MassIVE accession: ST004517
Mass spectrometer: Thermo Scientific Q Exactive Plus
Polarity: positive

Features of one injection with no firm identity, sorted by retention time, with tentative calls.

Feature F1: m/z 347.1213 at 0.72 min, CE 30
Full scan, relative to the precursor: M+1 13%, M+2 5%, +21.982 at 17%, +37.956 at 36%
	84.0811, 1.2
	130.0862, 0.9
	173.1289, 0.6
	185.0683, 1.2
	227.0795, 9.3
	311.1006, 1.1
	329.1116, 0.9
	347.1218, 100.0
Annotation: [M+K]+ of C12H24N2O7, probably fructosyl-lysine, NC(CCCCNCC(=O)C(O)C(O)C(O)CO)C(=O)O. Another ion of the same compound would help confirm this.
Fragment ions: 84.0811 = C5H10N+; 130.0862 = C6H12NO2+ (*CCCCC(N)C(=O)O); 173.1289 = C8H17N2O2+ loss of C4H7KO5; 185.0683 = C6H14KN2O2+ loss of C6H10O5; 227.0795 = C8H16KN2O3+ loss of C4H8O4; 311.1006 = C12H20KN2O5+ loss of 2 H2O; 329.1116 = C12H22KN2O6+ loss of H2O; 347.1218 = C12H24KN2O7+ (precursor)

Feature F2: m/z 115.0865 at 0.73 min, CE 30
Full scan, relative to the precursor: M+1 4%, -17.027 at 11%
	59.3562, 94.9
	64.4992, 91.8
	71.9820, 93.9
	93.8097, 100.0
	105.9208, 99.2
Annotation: The ion is C5H11N2O+. Another ion of the same compound would help confirm this. Some main peaks are unassigned, so the spectrum may be mixed.

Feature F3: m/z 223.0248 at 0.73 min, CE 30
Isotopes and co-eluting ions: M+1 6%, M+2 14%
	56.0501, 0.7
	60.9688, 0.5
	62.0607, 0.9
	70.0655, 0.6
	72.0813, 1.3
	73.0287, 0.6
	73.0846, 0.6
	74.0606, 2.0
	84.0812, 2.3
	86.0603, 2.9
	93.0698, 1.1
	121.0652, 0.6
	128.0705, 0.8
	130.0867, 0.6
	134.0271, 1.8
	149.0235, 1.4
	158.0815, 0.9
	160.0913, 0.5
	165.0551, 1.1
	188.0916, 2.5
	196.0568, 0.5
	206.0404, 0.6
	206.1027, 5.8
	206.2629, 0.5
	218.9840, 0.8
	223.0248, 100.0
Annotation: Losses from the precursor: C2H2O3 to 149.0235. Small ions: 74.0606 C3H8NO+, 62.0607 C2H8NO+.

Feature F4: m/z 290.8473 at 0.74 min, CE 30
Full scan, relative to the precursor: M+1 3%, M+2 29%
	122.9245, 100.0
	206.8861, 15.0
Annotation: Likely inorganic or metal-containing ion.

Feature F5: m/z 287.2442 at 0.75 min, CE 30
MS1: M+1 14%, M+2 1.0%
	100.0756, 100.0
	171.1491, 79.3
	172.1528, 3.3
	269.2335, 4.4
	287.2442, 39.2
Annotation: [M+H]+ of C14H30N4O2; best candidate, uncertain: N1,N12-Diacetylspermine, CC(=O)NCCCNCCCCNCCCNC(C)=O. Likely class: Carboximidic acids and derivatives.
Possible structures for C14H30N4O2 [M+H]+ (probability): N1,N12-Diacetylspermine, CC(=O)NCCCNCCCCNCCCNC(C)=O: 0.61; none of these: 0.39
Fragment ions: 100.0756 = C5H10NO+ loss of C9H21N3O; 171.1491 = C9H19N2O+ loss of C5H12N2O; 269.2335 = C14H29N4O+ loss of H2O; 287.2442 = C14H31N4O2+ (precursor)

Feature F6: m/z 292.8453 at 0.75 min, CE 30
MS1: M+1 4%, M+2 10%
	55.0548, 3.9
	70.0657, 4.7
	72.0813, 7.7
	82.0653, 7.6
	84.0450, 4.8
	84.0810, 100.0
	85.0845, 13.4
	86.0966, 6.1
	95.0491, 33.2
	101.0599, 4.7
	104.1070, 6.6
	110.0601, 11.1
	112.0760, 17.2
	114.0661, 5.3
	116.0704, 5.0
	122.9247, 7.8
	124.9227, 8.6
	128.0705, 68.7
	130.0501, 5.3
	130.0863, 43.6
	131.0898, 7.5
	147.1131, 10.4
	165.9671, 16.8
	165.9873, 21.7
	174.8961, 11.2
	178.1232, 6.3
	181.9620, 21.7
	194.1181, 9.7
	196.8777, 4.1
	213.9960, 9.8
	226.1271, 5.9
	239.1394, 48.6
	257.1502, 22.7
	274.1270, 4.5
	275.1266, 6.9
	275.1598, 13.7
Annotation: Likely inorganic or metal-containing ion. A better scan would help confirm this.

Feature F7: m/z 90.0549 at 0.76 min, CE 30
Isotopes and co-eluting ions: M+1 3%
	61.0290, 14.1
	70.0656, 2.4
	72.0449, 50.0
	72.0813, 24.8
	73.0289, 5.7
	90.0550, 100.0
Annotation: Likely formula C3H7NO2 ([M+H]+, ion C3H8NO2+).
Possible structures for C3H7NO2 [M+H]+ (probability): Alanine, CC(N)C(=O)O: 0.09; 1-amino-1-hydroxypropan-2-one, CC(=O)C(N)O: 0.06; Lactamide, CC(O)C(N)=O: 0.03; none of these: 0.82
Fragment ions: 61.0290 = C2H5O2+ loss of CH3N; 72.0449 = C3H6NO+ loss of H2O; 73.0289 = C3H5O2+ loss of NH3; 90.0550 = C3H8NO2+ (precursor)

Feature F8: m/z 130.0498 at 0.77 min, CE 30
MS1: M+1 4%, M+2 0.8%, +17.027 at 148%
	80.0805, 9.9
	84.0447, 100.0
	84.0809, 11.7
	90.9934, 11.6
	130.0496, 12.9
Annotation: Likely formula C5H7NO3 ([M+H]+, ion C5H8NO3+).
Possible structures for C5H7NO3 [M+H]+ (probability): Pyroglutamic acid, O=C1CCC(C(=O)O)N1: 0.11; none of these: 0.89
Fragment ions: 84.0447 = C4H6NO+ loss of CH2O2; 130.0496 = C5H8NO3+ (precursor)

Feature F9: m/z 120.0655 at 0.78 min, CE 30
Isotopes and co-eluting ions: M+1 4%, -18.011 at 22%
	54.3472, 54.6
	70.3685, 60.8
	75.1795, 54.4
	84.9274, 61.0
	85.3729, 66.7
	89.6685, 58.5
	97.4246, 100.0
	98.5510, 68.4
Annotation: Best ion formula, uncertain: C4H10NO3+. Another ion of the same compound would help confirm this. Some main peaks are unassigned, so the spectrum may be mixed.

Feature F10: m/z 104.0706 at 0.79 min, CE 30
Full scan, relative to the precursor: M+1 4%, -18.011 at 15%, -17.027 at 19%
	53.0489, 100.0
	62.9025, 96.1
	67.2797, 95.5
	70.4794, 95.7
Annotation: Best ion formula, uncertain: C4H10NO2+. Another ion of the same compound would help confirm this. Some main peaks are unassigned, so the spectrum may be mixed.

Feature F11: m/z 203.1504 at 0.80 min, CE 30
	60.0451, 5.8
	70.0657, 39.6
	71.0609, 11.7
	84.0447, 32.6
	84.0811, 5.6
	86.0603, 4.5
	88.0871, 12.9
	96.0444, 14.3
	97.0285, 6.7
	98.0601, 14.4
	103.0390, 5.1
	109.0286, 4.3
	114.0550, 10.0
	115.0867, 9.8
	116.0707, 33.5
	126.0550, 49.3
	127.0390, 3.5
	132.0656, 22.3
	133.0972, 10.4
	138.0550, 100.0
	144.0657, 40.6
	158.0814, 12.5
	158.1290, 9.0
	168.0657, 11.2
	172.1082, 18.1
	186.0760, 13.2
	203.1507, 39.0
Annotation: The ion is C8H19N4O2+. A better scan would help confirm this. The spectrum may be mixed.

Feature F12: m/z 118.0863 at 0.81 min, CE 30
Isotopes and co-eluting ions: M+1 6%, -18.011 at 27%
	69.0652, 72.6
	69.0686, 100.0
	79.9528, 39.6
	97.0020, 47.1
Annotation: The ion is C5H12NO2+. Some main peaks are unassigned, so the spectrum may be mixed.

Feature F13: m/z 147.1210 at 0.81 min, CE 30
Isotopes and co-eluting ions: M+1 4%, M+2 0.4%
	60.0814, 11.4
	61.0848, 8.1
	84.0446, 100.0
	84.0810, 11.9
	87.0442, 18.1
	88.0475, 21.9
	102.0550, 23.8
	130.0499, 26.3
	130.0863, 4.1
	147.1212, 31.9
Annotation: The ion is C7H16NO2+. The selected precursor is its M+1 isotope peak.

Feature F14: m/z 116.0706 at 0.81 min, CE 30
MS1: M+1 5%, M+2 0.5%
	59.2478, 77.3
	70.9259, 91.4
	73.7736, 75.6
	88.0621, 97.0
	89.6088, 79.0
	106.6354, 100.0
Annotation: The ion is C5H10NO2+. May be an in-source fragment. Some main peaks are unassigned, so the spectrum may be mixed.

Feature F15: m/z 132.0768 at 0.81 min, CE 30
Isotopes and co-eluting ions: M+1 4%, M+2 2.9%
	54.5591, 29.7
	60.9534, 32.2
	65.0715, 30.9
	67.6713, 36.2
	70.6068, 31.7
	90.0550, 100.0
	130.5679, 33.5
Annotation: Likely formula C4H9N3O2 ([M+H]+, ion C4H10N3O2+). Some main peaks are unassigned, so the spectrum may be mixed.

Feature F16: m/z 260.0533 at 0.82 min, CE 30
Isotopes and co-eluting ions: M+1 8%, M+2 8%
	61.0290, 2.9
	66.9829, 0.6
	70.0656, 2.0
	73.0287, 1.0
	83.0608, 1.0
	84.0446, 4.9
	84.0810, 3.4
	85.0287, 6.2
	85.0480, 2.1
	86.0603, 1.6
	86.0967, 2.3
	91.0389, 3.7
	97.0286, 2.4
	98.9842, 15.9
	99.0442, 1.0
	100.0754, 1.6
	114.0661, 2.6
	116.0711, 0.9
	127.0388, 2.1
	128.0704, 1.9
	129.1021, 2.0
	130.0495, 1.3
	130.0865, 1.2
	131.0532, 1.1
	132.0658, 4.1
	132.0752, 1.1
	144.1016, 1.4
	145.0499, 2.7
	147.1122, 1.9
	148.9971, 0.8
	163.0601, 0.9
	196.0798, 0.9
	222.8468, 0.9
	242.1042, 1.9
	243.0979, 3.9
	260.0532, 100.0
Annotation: Likely N-acetylglucosamine, CC(=O)NC1C(O)OC(CO)C(O)C1O or a close isomer (C8H15NO6, [M+K]+). Likely class: Organooxygen compounds. Another ion of the same compound would help confirm this.
Fragment ions: 61.0290 = C2H5O2+ loss of C6H10KNO4; 70.0656 = C4H8N+ loss of C4H7KO6; 73.0287 = C3H5O2+ loss of C5H10KNO4; 84.0446 = C4H6NO+ loss of C4H9KO5; 84.0810 = C5H10N+ loss of C3H5KO6; 85.0287 = C4H5O2+ loss of C4H10KNO4; 86.0603 = C4H8NO+ loss of C4H7KO5; 86.0967 = C5H12N+ loss of C3H3KO6; 91.0389 = C3H7O3+ loss of C5H8KNO3; 97.0286 = C5H5O2+ loss of C3H10KNO4; 98.9842 = C2H4KO2+ loss of C6H11NO4; 99.0442 = C5H7O2+ loss of C3H8KNO4; 100.0754 = C5H10NO+ loss of C3H5KO5; 116.0711 = C5H10NO2+ loss of C3H5KO4; 127.0388 = C6H7O3+ loss of C2H8KNO3; 128.0704 = C6H10NO2+ loss of C2H5KO4; 130.0495 = C5H8NO3+ loss of C3H7KO3; 130.0865 = C6H12NO2+ loss of C2H3KO4; 132.0658 = C5H10NO3+ loss of C3H5KO3; 145.0499 = C6H9O4+ loss of C2H6KNO2; 163.0601 = C6H11O5+ loss of C2H4KNO; 260.0532 = C8H15KNO6+ (precursor)
